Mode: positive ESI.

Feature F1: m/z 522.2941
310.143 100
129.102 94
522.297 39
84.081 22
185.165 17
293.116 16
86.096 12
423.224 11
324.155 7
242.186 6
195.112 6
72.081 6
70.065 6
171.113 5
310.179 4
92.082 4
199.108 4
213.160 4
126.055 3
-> Low-mass fragments fit 129.102 C6H13N2O+, 86.096 C5H12N+, 84.081 C5H10N+, 72.081 C4H10N+, 70.065 C4H8N+. Retention time: 7.0 min.

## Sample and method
Organism: Homo sapiens
Preparation in this study: UHPLC-MS/MS on Vanquish with Q-Exactive Orbitrap, positive polarity, data-dependent MS2 with different intensity/exclusion settings (IE0, IE1, IE2); pooled reference materials.
Material: vaginal fluid
Method: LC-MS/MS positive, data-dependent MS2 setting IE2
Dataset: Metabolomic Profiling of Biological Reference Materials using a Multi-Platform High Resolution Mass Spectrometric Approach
